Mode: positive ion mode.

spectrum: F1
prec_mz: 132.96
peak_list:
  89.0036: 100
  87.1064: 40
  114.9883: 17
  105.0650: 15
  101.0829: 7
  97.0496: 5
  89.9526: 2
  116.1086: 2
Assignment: Reads as inorganic or metal-containing ion. A better scan would help confirm this. Confidence 0.78. Observed at 5.5 min.

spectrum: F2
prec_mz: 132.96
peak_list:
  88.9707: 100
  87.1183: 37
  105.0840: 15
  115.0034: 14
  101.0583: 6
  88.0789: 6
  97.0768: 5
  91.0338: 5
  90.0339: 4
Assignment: Reads as inorganic or metal-containing ion. A better scan would help confirm this. Confidence 0.78. Observed at 5.6 min.

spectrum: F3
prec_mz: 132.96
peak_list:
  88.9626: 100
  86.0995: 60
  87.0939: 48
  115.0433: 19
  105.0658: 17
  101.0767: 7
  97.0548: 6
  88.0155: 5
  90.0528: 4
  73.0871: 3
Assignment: Reads as inorganic or metal-containing ion. A better scan would help confirm this. Confidence 0.78. Observed at 5.5 min.

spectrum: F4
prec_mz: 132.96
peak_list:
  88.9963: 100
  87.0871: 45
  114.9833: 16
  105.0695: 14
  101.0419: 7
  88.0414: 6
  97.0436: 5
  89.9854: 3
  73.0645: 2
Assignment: Reads as inorganic or metal-containing ion. A better scan would help confirm this. Confidence 0.78. Observed at 5.5 min.

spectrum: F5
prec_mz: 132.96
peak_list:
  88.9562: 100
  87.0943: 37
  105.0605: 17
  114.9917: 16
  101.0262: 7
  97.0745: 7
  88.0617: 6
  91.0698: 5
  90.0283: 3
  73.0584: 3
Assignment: Reads as inorganic or metal-containing ion. A better scan would help confirm this. Confidence 0.78. Observed at 5.6 min.

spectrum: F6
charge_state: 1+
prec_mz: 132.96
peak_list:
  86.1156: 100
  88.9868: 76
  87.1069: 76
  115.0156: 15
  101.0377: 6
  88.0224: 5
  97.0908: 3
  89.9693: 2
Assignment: Reads as inorganic or metal-containing ion. A better scan would help confirm this. Confidence 0.78. Observed at 5.3 min.

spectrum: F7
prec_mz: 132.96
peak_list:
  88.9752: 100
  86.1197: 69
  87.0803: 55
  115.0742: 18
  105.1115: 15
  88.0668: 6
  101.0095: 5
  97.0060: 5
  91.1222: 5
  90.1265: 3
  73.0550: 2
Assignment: Reads as inorganic or metal-containing ion. A better scan would help confirm this. Confidence 0.78. Observed at 5.4 min.

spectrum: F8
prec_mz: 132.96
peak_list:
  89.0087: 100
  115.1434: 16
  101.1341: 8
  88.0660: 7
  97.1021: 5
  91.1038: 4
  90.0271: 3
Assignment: Reads as inorganic or metal-containing ion. A better scan would help confirm this. Confidence 0.78. Observed at 5.5 min.

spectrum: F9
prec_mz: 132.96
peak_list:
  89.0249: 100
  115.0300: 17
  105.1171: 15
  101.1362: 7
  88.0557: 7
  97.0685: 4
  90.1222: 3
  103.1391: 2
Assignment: Reads as inorganic or metal-containing ion. A better scan would help confirm this. Confidence 0.78. Observed at 5.4 min.

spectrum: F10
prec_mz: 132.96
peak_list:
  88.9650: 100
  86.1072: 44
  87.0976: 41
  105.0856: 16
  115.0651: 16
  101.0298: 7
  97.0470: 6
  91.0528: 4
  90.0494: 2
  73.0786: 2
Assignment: Reads as inorganic or metal-containing ion. A better scan would help confirm this. Confidence 0.78. Observed at 5.6 min.

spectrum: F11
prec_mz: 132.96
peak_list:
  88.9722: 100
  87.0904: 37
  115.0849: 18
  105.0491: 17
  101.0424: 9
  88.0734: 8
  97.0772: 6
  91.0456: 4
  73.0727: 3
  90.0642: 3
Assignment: Reads as inorganic or metal-containing ion. A better scan would help confirm this. Confidence 0.78. Observed at 5.6 min.

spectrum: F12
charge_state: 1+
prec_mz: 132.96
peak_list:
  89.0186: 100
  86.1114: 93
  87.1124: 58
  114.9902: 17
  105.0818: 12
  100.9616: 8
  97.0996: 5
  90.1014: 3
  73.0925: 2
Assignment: Reads as inorganic or metal-containing ion. A better scan would help confirm this. Confidence 0.78. Observed at 5.4 min.

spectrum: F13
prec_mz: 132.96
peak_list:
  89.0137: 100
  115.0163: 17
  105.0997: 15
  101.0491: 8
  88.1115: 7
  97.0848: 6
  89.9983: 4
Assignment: Reads as inorganic or metal-containing ion. A better scan would help confirm this. Confidence 0.78. Observed at 5.6 min.

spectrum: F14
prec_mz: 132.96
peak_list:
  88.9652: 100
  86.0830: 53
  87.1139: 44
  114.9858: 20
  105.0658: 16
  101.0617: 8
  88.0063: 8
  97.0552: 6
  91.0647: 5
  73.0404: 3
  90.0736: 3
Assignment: Reads as inorganic or metal-containing ion. A better scan would help confirm this. Confidence 0.78. Observed at 5.6 min.

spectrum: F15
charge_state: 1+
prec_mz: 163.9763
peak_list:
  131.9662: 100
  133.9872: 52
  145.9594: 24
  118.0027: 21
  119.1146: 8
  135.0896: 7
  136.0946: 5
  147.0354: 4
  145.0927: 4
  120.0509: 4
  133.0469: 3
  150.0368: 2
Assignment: Reads as inorganic or metal-containing ion. A better scan would help confirm this. Confidence 0.76. Observed at 5.7 min.

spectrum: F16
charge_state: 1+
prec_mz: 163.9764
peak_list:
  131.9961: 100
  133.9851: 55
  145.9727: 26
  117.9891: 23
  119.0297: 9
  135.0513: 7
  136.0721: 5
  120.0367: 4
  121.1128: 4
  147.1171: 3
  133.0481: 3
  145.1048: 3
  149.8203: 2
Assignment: Reads as inorganic or metal-containing ion. A better scan would help confirm this. Confidence 0.74. Observed at 5.6 min.

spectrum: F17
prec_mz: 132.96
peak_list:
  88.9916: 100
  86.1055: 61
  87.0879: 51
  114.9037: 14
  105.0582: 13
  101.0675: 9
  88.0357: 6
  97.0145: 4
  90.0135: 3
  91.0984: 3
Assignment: Reads as inorganic or metal-containing ion. A better scan would help confirm this. Confidence 0.78. Observed at 5.5 min.

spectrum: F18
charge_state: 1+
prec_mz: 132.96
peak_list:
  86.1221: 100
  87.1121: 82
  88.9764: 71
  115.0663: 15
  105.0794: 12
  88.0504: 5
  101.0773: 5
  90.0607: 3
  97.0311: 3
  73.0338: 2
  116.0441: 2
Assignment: Reads as inorganic or metal-containing ion. A better scan would help confirm this. Confidence 0.78. Observed at 5.3 min.

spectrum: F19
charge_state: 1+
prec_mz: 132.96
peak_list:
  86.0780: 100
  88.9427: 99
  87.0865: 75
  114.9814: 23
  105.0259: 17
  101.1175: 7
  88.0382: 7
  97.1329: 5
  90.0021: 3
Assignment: Reads as inorganic or metal-containing ion. A better scan would help confirm this. Confidence 0.78. Observed at 5.3 min.

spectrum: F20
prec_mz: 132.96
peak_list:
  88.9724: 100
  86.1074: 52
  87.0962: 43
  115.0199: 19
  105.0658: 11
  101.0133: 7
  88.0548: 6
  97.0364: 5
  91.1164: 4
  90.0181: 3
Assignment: Reads as inorganic or metal-containing ion. A better scan would help confirm this. Confidence 0.78. Observed at 5.5 min.

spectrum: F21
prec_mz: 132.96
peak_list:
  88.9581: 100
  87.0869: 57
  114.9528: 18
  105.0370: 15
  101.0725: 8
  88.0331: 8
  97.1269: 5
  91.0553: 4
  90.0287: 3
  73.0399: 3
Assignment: Reads as inorganic or metal-containing ion. A better scan would help confirm this. Confidence 0.78. Observed at 5.4 min.

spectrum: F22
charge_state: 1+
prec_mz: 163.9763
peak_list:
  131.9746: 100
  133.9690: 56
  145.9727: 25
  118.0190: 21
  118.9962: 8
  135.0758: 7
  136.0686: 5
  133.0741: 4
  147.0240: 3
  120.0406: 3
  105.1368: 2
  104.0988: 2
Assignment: Reads as inorganic or metal-containing ion. A better scan would help confirm this. Confidence 0.75. Observed at 5.6 min.

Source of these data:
Species: Homo sapiens
Mass spectrometer: LTQ Orbitrap Velos (Thermo Scientific)
Study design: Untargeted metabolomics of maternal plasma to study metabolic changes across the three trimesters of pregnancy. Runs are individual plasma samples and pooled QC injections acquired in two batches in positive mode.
Material: maternal plasma
Study: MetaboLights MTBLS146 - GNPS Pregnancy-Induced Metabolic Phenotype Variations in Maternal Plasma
